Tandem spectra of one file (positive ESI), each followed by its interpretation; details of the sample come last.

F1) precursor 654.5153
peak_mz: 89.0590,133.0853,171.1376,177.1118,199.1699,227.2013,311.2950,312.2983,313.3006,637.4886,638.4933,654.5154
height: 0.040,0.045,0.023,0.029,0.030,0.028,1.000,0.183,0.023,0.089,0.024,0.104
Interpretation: Best ion formula, uncertain: C34H72NO10+. The call may need more than this one scan. Eluted at 7.5 min.

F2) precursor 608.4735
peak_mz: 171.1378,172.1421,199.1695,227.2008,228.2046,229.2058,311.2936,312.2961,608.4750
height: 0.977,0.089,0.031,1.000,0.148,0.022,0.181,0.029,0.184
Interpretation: Composition C32H66NO9+; not identified further. Eluted at 7.6 min.
Fragment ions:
- 608.4750: C32H66NO9+ (precursor)
- 311.2936: C20H39O2+
- 171.1378: C10H19O2+

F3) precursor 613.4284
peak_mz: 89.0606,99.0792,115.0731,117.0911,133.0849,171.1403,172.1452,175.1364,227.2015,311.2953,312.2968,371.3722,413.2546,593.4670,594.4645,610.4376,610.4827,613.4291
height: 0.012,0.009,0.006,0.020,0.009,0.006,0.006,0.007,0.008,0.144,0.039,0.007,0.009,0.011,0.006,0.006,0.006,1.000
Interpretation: Composition C32H62NaO9+; not identified further. Another ion of the same compound would help confirm this. Eluted at 7.7 min.

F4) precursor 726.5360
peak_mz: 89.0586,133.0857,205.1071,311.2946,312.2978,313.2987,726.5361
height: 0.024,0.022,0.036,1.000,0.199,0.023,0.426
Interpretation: C37H76NO12+; most likely C37H72O12 as [M+NH4]+. No structure assigned. Eluted at 7.8 min.

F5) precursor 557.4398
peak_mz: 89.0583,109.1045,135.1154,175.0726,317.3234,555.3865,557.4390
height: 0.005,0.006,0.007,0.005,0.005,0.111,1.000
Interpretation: Best ion formula, uncertain: C30H62NaO7+. Another ion of the same compound would help confirm this. Eluted at 8.0 min.

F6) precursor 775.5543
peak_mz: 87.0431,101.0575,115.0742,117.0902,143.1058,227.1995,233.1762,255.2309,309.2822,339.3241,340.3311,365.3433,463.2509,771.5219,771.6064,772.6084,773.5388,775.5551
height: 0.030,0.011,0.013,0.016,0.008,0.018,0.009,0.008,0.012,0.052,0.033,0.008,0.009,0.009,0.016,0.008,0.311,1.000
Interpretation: C40H80NaO12+; most likely C40H80O12 as [M+Na]+. No structure assigned. Eluted at 8.1 min.

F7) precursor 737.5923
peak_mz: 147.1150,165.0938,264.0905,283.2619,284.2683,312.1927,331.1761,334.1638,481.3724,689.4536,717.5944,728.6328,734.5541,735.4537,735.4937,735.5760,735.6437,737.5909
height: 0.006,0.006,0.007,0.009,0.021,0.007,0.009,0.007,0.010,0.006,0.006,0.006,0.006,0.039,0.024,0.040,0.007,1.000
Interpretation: Best ion formula, uncertain: C44H81O8+. Eluted at 9.6 min.

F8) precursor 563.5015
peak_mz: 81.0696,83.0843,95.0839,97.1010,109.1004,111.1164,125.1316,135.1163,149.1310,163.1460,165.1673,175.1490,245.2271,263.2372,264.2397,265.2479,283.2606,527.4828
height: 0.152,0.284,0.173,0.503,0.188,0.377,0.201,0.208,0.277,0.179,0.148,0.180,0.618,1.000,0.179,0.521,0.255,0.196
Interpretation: Best ion formula, uncertain: C34H68NaO4+. Eluted at 9.8 min.

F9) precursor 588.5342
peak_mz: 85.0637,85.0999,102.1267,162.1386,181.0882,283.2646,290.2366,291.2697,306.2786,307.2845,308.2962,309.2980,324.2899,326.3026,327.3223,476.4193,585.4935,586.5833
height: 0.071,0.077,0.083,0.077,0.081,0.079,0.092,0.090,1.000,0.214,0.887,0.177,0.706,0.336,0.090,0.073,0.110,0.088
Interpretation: C38H70NO3+; most likely C38H69NO3 as [M+H]+. No structure assigned. Eluted at 9.9 min.

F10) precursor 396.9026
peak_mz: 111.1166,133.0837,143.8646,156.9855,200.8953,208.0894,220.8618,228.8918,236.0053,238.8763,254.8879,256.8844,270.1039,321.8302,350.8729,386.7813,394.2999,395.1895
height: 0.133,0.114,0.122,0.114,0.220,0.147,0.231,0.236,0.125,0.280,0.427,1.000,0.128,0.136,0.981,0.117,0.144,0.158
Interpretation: Likely inorganic or metal-containing ion. Eluted at 10.4 min.

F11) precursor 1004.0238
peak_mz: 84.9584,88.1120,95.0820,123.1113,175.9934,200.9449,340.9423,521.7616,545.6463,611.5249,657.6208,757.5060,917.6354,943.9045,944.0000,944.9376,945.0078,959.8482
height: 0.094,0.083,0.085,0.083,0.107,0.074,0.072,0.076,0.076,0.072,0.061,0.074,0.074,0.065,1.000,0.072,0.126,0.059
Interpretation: Losses from the precursor: C2H4O2 to 944.0000. Fragments with one fitting formula: 88.1120 C5H14N+. Eluted at 11.0 min.

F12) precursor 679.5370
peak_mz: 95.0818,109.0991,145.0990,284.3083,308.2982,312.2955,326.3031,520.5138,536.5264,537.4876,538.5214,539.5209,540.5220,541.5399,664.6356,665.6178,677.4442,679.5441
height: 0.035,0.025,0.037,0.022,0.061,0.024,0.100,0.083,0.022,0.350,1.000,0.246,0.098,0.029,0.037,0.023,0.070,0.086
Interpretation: Tentatively the lipid PE-Cer 34:0;O3 (C36H75N2O7P, [M+H]+). Eluted at 11.7 min.
Fragment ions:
- 679.5441: C36H76N2O7P+ (precursor)
- 326.3031: C20H40NO2+

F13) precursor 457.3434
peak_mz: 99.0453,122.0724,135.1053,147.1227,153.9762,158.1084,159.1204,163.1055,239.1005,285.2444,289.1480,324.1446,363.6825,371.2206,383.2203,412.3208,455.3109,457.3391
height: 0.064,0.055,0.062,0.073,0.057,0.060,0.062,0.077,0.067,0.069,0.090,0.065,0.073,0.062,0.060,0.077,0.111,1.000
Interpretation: Losses from the precursor: CH3NO to 412.3208. Eluted at 11.7 min.

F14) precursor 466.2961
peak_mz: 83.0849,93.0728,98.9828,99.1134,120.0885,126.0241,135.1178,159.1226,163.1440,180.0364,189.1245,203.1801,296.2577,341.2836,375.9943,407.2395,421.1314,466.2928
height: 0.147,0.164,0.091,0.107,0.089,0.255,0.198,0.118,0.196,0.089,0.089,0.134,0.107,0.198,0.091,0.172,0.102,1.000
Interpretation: Fragments with one fitting formula: 163.1440 C7H19N2O2+, 83.0849 C6H11+. Eluted at 11.7 min.

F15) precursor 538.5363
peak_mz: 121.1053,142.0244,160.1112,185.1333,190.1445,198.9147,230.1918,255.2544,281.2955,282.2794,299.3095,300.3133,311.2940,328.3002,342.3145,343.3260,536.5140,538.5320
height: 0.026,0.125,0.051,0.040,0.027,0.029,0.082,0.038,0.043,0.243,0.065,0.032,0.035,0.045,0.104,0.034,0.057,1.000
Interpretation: Fragments with one fitting formula: 160.1112 C11H14N+. Eluted at 12.0 min.

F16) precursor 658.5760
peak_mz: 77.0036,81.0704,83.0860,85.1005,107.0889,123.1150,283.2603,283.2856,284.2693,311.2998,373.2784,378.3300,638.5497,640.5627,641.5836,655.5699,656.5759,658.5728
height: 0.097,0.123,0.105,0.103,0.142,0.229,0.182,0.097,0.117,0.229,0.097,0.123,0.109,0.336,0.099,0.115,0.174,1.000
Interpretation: Losses from the precursor: H2O to 640.5627. Fragments with one fitting formula: 85.1005 C6H13+. Eluted at 12.0 min.

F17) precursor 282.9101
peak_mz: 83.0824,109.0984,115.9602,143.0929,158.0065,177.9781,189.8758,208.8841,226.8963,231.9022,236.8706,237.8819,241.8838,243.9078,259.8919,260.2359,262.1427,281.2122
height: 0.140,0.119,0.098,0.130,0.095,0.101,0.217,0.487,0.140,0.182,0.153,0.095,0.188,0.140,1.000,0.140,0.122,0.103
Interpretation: Likely inorganic or metal-containing ion. Eluted at 12.3 min.

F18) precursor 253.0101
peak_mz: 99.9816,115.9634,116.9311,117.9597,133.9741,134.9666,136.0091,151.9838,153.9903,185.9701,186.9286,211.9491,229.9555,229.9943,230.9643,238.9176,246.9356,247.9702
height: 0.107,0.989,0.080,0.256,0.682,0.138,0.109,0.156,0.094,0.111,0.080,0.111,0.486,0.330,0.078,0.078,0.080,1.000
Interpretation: Likely inorganic or metal-containing ion. Eluted at 12.6 min.

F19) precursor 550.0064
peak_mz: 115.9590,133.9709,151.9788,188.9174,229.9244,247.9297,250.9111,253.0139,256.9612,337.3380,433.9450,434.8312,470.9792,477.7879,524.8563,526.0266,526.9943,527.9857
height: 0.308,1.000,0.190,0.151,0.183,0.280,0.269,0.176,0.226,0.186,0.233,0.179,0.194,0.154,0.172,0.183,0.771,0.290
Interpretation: Likely inorganic or metal-containing ion. Eluted at 12.6 min.

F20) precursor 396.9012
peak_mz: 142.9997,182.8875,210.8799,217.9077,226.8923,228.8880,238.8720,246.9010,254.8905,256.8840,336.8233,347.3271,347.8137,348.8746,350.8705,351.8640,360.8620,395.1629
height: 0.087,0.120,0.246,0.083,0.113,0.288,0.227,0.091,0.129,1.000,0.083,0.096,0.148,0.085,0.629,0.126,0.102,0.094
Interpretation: Likely inorganic or metal-containing ion. Eluted at 12.7 min.

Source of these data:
Sample origin: Homo sapiens
Acquired on: maXis
Study design: Fecal swab extracts from citizen-science participants were profiled by untargeted LC-MS/MS. The design compares people who reported no antibiotic use in the past year with those who used antibiotics recently.
Preparation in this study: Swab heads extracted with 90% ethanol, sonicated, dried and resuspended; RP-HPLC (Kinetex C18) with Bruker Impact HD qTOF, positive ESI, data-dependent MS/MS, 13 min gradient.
Material: feces (swab extract)
Method: RP C18 LC-MS/MS positive, maXis qTOF
Extract: 90% ethanol
Dataset: AMG 500 antibiotics 09222016
MassIVE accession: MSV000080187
